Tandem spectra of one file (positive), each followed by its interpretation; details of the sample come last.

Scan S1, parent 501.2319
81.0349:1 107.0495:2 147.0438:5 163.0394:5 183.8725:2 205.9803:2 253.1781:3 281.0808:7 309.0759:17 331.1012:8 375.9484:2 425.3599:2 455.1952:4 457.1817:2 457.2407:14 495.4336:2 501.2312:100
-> Ion formula probably C22H38NaO11+. A better scan would help confirm this. Elutes at 4.7 min.
Fragment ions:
  107.0495 = C7H7O+
  147.0438 = C9H7O2+
  163.0394 = C9H7O3+
  253.1781 = C13H26NaO3+
  331.1012 = C12H20NaO9+ (loss of C10H18O2)
  457.2407 = C21H38NaO9+ (loss of CO2)
  501.2312 = C22H38NaO11+ precursor

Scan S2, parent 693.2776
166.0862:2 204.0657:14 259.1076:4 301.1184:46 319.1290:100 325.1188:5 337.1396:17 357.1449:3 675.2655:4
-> Likely formula C35H40N4O11 ([M+H]+, ion C35H41N4O11+). Class: Tetrapyrroles and derivatives. Elutes at 4.8 min.
Fragment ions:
  204.0657 = C11H10NO3+
  301.1184 = C16H17N2O4+
  319.1290 = C16H19N2O5+
  325.1188 = C18H17N2O4+
  337.1396 = C16H21N2O6+
  675.2655 = C35H39N4O10+ (loss of H2O)
Candidates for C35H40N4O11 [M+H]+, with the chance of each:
  COC(=O)C1C(=O)c2c([nH]c(Cc3[nH]c(C=O)c(C)c3CCO)c2C)C1c1[nH]c(C=C2NC(=O)C(C(O)CO)=C2CO)c(C)c1CCC(=O)O (in silico) (0.11)
  other (0.89)

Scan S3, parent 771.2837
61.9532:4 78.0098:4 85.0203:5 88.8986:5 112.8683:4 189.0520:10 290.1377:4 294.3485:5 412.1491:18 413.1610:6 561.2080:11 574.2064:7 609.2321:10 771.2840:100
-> Ion formula probably C37H48NaO16+. Elutes at 4.8 min.
Fragment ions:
  189.0520 = C9H10NaO3+
  412.1491 = C21H25NaO7+•
  413.1610 = C23H25O7+
  561.2080 = C30H34NaO9+
  574.2064 = C29H34O12+•
  609.2321 = C31H38NaO11+ (loss of C6H10O5)
  771.2840 = C37H48NaO16+ precursor

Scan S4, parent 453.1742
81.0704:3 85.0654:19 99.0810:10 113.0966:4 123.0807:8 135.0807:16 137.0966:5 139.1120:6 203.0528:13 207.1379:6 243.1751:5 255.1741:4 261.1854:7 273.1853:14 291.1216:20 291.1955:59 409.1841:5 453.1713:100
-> Likely formula C20H30O10 ([M+Na]+, ion C20H30NaO10+). A better scan would help confirm this. Elutes at 4.8 min.
Fragment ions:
  81.0704 = C6H9+
  85.0654 = C5H9O+
  99.0810 = C6H11O+
  113.0966 = C7H13O+
  123.0807 = C8H11O+
  135.0807 = C9H11O+
  137.0966 = C9H13O+
  139.1120 = C9H15O+
  203.0528 = C6H12NaO6+
  207.1379 = C13H19O2+
  243.1751 = C17H23O+
  255.1741 = C18H23O+ (loss of C2H7NaO9)
  261.1854 = C17H25O2+ (loss of C3H5NaO8)
  273.1853 = C18H25O2+ (loss of C2H5NaO8)
  291.1216 = C14H20NaO5+ (loss of C6H10O5)
  291.1955 = C18H27O3+ (loss of C2H3NaO7)
  409.1841 = C19H30NaO8+ (loss of CO2)
  453.1713 = C20H30NaO10+ precursor

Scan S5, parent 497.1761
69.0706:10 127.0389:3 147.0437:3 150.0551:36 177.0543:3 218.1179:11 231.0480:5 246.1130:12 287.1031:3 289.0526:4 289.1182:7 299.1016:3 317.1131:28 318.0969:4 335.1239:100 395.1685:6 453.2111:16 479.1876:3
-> Likely formula C22H28N2O11 ([M+H]+, ion C22H29N2O11+). Elutes at 4.8 min.
Fragment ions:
  69.0706 = C5H9+
  150.0551 = C8H8NO2+
  218.1179 = C13H16NO2+
  246.1130 = C14H16NO3+
  289.0526 = C6H13N2O11+
  289.1182 = C15H17N2O4+
  317.1131 = C16H17N2O5+ (loss of C6H12O6)
  335.1239 = C16H19N2O6+ (loss of C6H10O5)

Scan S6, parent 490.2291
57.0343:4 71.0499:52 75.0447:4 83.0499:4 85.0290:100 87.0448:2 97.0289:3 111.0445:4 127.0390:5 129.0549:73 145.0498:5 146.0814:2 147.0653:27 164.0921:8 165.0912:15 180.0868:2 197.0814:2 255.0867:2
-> Tentatively Eugenol rutinoside, C=CCc1ccc(OC2OC(COC3OC(C)C(O)C(O)C3O)C(O)C(O)C2O)c(OC)c1 or a related isomer (C22H32O11, [M+NH4]+). Elutes at 4.8 min.
Fragment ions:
  57.0343 = C3H5O+
  71.0499 = C4H7O+
  75.0447 = C3H7O2+
  83.0499 = C5H7O+
  85.0290 = C4H5O2+
  111.0445 = C6H7O2+
  127.0390 = C6H7O3+
  129.0549 = C6H9O3+
  145.0498 = C6H9O4+
  147.0653 = C6H11O4+
  164.0921 = C6H14NO4+
  165.0912 = C10H13O2+
Candidates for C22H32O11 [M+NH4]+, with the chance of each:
  Eugenol rutinoside, C=CCc1ccc(OC2OC(COC3OC(C)C(O)C(O)C3O)C(O)C(O)C2O)c(OC)c1 (0.35)
  other (0.65)

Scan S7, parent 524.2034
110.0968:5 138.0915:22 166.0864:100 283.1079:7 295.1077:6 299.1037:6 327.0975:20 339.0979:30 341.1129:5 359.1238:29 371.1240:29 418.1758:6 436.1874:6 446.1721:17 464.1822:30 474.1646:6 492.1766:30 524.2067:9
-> Likely formula C27H29N3O8 ([M+H]+, ion C27H30N3O8+). Elutes at 4.8 min.
Fragment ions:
  110.0968 = C7H12N+
  138.0915 = C8H12NO+
  166.0864 = C9H12NO2+
  283.1079 = C16H15N2O3+
  295.1077 = C17H15N2O3+
  299.1037 = C16H15N2O4+
  327.0975 = C17H15N2O5+ (loss of C10H15NO3)
  339.0979 = C18H15N2O5+ (loss of C9H15NO3)
  341.1129 = C18H17N2O5+ (loss of C9H13NO3)
  359.1238 = C18H19N2O6+ (loss of C9H11NO2)
  371.1240 = C19H19N2O6+ (loss of C8H11NO2)
  418.1758 = C24H24N3O4+ (loss of C3H6O4)
  436.1874 = C24H26N3O5+ (loss of C3H4O3)
  446.1721 = C25H24N3O5+ (loss of C2H6O3)
  464.1822 = C25H26N3O6+ (loss of C2H4O2)
  474.1646 = C26H24N3O6+ (loss of CH6O2)
  492.1766 = C26H26N3O7+ (loss of CH4O)
  524.2067 = C27H30N3O8+ precursor

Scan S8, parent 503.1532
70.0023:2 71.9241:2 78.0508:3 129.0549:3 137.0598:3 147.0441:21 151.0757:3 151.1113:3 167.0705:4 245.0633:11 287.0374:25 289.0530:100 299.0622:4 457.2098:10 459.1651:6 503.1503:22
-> Likely formula C23H28O11 ([M+Na]+, ion C23H28NaO11+). Elutes at 4.9 min.
Fragment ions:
  147.0441 = C9H7O2+
  167.0705 = C9H11O3+
  245.0633 = C8H14NaO7+
  287.0374 = C9H12NaO9+
  289.0530 = C9H14NaO9+
  459.1651 = C22H28NaO9+ (loss of CO2)
  503.1503 = C23H28NaO11+ precursor

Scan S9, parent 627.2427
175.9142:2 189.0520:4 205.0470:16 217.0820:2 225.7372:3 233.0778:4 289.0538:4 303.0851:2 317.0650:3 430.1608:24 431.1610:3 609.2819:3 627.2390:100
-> Ion formula probably C31H40NaO12+. A better scan would help confirm this. Elutes at 4.9 min.
Fragment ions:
  189.0520 = C9H10NaO3+
  205.0470 = C9H10NaO4+
  233.0778 = C11H14NaO4+
  289.0538 = C9H14NaO9+
  303.0851 = C14H16NaO6+
  627.2390 = C31H40NaO12+ precursor

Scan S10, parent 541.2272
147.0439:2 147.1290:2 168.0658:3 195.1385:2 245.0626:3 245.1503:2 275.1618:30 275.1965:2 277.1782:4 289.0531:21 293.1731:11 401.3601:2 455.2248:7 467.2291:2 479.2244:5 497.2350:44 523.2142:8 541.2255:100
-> Ion formula probably C24H38NaO12+. Elutes at 4.9 min.
Fragment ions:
  147.0439 = C9H7O2+
  195.1385 = C12H19O2+
  245.0626 = C8H14NaO7+
  275.1618 = C15H24NaO3+
  277.1782 = C15H26NaO3+
  289.0531 = C9H14NaO9+
  293.1731 = C15H26NaO4+
  455.2248 = C21H36NaO9+ (loss of C3H2O3)
  467.2291 = C24H35O9+ (loss of H3NaO3)
  479.2244 = C23H36NaO9+ (loss of CH2O3)
  497.2350 = C23H38NaO10+ (loss of CO2)
  523.2142 = C24H36NaO11+ (loss of H2O)
  541.2255 = C24H38NaO12+ precursor

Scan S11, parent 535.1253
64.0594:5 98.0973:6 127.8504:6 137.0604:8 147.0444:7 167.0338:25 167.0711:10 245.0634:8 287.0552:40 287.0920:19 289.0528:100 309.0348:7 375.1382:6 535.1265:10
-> Small ions: 167.0711 C9H11O3+, 98.0973 C6H12N+. Elutes at 4.9 min.

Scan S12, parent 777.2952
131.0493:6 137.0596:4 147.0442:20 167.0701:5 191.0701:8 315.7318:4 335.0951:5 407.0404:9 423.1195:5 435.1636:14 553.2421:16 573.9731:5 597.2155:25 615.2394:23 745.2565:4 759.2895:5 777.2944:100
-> Ion formula probably C36H50NaO17+. A better scan would help confirm this. Elutes at 5.0 min.
Fragment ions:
  131.0493 = C9H7O+
  137.0596 = C8H9O2+
  147.0442 = C9H7O2+
  167.0701 = C9H11O3+
  191.0701 = C11H11O3+
  335.0951 = C11H20NaO10+
  407.0404 = C21H11O9+
  597.2155 = C26H38NaO14+ (loss of C10H12O3)
  615.2394 = C30H40NaO12+ (loss of C6H10O5)
  777.2944 = C36H50NaO17+ precursor

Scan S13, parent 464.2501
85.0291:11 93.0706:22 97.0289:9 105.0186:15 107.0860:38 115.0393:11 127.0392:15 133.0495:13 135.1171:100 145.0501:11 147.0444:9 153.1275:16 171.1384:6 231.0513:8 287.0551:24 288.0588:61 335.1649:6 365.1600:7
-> Likely formula C21H34O10 ([M+NH4]+, ion C21H38NO10+). Class: Prenol lipids. Elutes at 5.0 min.
Fragment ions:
  85.0291 = C4H5O2+
  93.0706 = C7H9+
  97.0289 = C5H5O2+
  105.0186 = C3H5O4+
  107.0860 = C8H11+
  115.0393 = C5H7O3+
  127.0392 = C6H7O3+
  133.0495 = C5H9O4+
  135.1171 = C10H15+
  145.0501 = C6H9O4+
  147.0444 = C9H7O2+
  153.1275 = C10H17O+
  171.1384 = C10H19O2+
  231.0513 = C9H11O7+
  365.1600 = C19H25O7+ (loss of C2H13NO3)
Candidates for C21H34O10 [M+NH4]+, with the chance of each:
  CC1(C)C2C=C(COC3OC(COC4OCC(O)(CO)C4O)C(O)C(O)C3O)CC1C2 (0.08)
  CC1(C)C2CC=C(COC3OC(COC4OC(CO)C(O)C4O)C(O)C(O)C3O)C1C2 (0.05)
  other (0.87)

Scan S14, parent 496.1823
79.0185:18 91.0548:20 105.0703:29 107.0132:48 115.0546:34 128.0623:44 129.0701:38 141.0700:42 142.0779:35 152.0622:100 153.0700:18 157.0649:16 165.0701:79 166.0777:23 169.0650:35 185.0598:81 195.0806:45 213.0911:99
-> Ion formula probably C23H30NO11+. A better scan would help confirm this. Elutes at 5.0 min.
Fragment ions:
  79.0185 = C5H3O+
  91.0548 = C7H7+
  105.0703 = C8H9+
  115.0546 = C9H7+
  128.0623 = C10H8+•
  129.0701 = C10H9+
  141.0700 = C11H9+
  142.0779 = C11H10+•
  152.0622 = C12H8+•
  153.0700 = C12H9+
  157.0649 = C11H9O+
  165.0701 = C13H9+
  166.0777 = C13H10+•
  169.0650 = C12H9O+
  185.0598 = C12H9O2+
  195.0806 = C14H11O+
  213.0911 = C14H13O2+

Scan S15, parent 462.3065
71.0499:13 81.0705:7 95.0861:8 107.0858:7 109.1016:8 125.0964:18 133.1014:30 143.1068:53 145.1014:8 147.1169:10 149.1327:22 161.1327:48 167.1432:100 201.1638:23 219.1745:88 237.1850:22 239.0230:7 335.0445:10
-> Likely formula C23H40O8 ([M+NH4]+, ion C23H44NO8+). Elutes at 5.1 min.
Fragment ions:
  71.0499 = C4H7O+
  81.0705 = C6H9+
  95.0861 = C7H11+
  107.0858 = C8H11+
  109.1016 = C8H13+
  125.0964 = C8H13O+
  133.1014 = C10H13+
  143.1068 = C8H15O2+
  145.1014 = C11H13+
  147.1169 = C11H15+
  149.1327 = C11H17+
  161.1327 = C12H17+
  167.1432 = C11H19O+
  201.1638 = C15H21+
  219.1745 = C15H23O+
  237.1850 = C15H25O2+

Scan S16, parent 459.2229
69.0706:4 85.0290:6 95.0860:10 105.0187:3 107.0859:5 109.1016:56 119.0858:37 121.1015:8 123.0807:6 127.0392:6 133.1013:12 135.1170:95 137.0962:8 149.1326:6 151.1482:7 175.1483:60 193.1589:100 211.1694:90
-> Tentatively CC1=CC(=O)CC(C)(C)C1CCC(C)OC1OC(COC(=O)CC(=O)O)C(O)C(O)C1O or a related isomer (C22H34O10, [M+H]+). Class: Fatty Acyls. Elutes at 5.1 min.
Fragment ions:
  85.0290 = C4H5O2+
  95.0860 = C7H11+
  107.0859 = C8H11+
  109.1016 = C8H13+
  119.0858 = C9H11+
  121.1015 = C9H13+
  123.0807 = C8H11O+
  127.0392 = C6H7O3+
  133.1013 = C10H13+
  135.1170 = C10H15+
  137.0962 = C9H13O+
  149.1326 = C11H17+
  151.1482 = C11H19+
  175.1483 = C13H19+
  193.1589 = C13H21O+
  211.1694 = C13H23O2+
Candidates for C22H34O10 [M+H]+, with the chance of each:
  CC1=CC(=O)CC(C)(C)C1CCC(C)OC1OC(COC(=O)CC(=O)O)C(O)C(O)C1O (0.70)
  other (0.30)

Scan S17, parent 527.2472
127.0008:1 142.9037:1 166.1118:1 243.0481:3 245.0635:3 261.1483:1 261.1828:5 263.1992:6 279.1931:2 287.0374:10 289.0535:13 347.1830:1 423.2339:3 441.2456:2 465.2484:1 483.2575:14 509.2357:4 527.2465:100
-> Likely formula C24H40O11 ([M+Na]+, ion C24H40NaO11+). Elutes at 5.2 min.
Fragment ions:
  127.0008 = C3H4NaO4+
  243.0481 = C8H12NaO7+
  245.0635 = C8H14NaO7+
  261.1483 = C16H21O3+
  261.1828 = C15H26NaO2+
  263.1992 = C15H28NaO2+
  279.1931 = C15H28NaO3+
  287.0374 = C9H12NaO9+
  289.0535 = C9H14NaO9+
  347.1830 = C18H28NaO5+ (loss of C6H12O6)
  423.2339 = C21H36NaO7+ (loss of C3H4O4)
  441.2456 = C21H38NaO8+ (loss of C3H2O3)
  465.2484 = C23H38NaO8+ (loss of CH2O3)
  483.2575 = C23H40NaO9+ (loss of CO2)
  509.2357 = C24H38NaO10+ (loss of H2O)
  527.2465 = C24H40NaO11+ precursor

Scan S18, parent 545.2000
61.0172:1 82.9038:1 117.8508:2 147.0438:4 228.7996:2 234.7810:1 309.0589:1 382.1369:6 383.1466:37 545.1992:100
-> Ion formula probably C26H34NaO11+. Elutes at 5.2 min.
Fragment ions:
  147.0438 = C9H7O2+
  383.1466 = C20H24NaO6+ (loss of C6H10O5)
  545.1992 = C26H34NaO11+ precursor

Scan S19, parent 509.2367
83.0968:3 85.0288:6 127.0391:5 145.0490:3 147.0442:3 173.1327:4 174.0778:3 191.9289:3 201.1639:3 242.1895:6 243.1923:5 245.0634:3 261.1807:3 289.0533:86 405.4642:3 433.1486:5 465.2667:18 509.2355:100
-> Ion formula probably C24H38NaO10+. A better scan would help confirm this. Elutes at 5.3 min.
Fragment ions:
  85.0288 = C4H5O2+
  127.0391 = C6H7O3+
  173.1327 = C13H17+
  289.0533 = C9H14NaO9+
  509.2355 = C24H38NaO10+ precursor

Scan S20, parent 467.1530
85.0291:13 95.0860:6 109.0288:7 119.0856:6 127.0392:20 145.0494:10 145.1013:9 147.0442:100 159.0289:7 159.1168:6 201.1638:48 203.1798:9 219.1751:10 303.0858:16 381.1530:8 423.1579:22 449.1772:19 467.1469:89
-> Small ions: 159.1168 C12H15+, 145.1013 C11H13+, 127.0392 C6H7O3+, 119.0856 C9H11+, 109.0288 C6H5O2+, 95.0860 C7H11+, 85.0291 C4H5O2+. Tentative formulas, best first: C20H28NaO11+ (88% of fragment height); C26H27O6S+ (88% of fragment height). Elutes at 5.3 min.

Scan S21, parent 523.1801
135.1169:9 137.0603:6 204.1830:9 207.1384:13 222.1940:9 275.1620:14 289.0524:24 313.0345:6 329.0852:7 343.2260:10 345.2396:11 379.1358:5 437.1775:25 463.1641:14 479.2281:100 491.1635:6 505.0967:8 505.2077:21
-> Ion formula probably C23H32NaO12+. A better scan would help confirm this. Elutes at 5.4 min.

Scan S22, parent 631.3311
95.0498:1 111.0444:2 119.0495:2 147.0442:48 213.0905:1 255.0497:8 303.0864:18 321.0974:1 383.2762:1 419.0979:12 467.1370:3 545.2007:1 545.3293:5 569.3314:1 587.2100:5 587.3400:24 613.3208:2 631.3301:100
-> Likely formula C29H52O13 ([M+Na]+, ion C29H52NaO13+). A better scan would help confirm this. Elutes at 5.4 min.
Fragment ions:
  111.0444 = C6H7O2+
  119.0495 = C8H7O+
  147.0442 = C9H7O2+
  255.0497 = C11H11O7+
  303.0864 = C16H15O6+
  545.3293 = C26H50NaO10+ (loss of C3H2O3)
  587.3400 = C28H52NaO11+ (loss of CO2)
  613.3208 = C29H50NaO12+ (loss of H2O)
  631.3301 = C29H52NaO13+ precursor

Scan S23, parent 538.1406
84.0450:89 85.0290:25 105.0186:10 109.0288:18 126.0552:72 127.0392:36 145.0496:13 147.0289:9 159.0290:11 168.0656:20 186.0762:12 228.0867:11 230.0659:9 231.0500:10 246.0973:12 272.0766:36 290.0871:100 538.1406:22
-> Ion formula probably C20H28NO16+. Elutes at 5.5 min.
Fragment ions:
  84.0450 = C4H6NO+
  85.0290 = C4H5O2+
  105.0186 = C3H5O4+
  109.0288 = C6H5O2+
  126.0552 = C6H8NO2+
  127.0392 = C6H7O3+
  145.0496 = C6H9O4+
  147.0289 = C5H7O5+
  159.0290 = C6H7O5+
  168.0656 = C8H10NO3+
  186.0762 = C8H12NO4+
  228.0867 = C10H14NO5+
  230.0659 = C9H12NO6+
  231.0500 = C9H11O7+
  246.0973 = C10H16NO6+
  272.0766 = C11H14NO7+
  290.0871 = C11H16NO8+
  538.1406 = C20H28NO16+ precursor

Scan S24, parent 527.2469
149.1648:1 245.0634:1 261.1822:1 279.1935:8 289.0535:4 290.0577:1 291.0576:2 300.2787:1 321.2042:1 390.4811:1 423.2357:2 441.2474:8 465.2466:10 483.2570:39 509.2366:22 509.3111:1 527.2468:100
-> Likely formula C24H40O11 ([M+Na]+, ion C24H40NaO11+). Elutes at 5.5 min.
Fragment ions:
  279.1935 = C15H28NaO3+
  289.0535 = C9H14NaO9+
  423.2357 = C21H36NaO7+ (loss of C3H4O4)
  441.2474 = C21H38NaO8+ (loss of C3H2O3)
  465.2466 = C23H38NaO8+ (loss of CH2O3)
  483.2570 = C23H40NaO9+ (loss of CO2)
  509.2366 = C24H38NaO10+ (loss of H2O)
  527.2468 = C24H40NaO11+ precursor

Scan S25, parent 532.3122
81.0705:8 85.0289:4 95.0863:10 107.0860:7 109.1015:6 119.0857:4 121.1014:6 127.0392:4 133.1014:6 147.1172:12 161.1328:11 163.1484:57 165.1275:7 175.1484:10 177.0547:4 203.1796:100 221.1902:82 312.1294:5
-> Likely formula C26H42O10 ([M+NH4]+, ion C26H46NO10+). Elutes at 5.6 min.
Fragment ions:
  81.0705 = C6H9+
  95.0863 = C7H11+
  107.0860 = C8H11+
  109.1015 = C8H13+
  119.0857 = C9H11+
  121.1014 = C9H13+
  133.1014 = C10H13+
  147.1172 = C11H15+
  161.1328 = C12H17+
  163.1484 = C12H19+
  165.1275 = C11H17O+
  175.1484 = C13H19+
  203.1796 = C15H23+
  221.1902 = C15H25O+
  312.1294 = C11H22NO9+

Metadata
Organism: Coreopsis lanceolata
Instrument: Orbitrap Fusion
Setting: botanical garden, adult live plants
Material: leaf
Title: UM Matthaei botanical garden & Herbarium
Keywords: Plant peptides
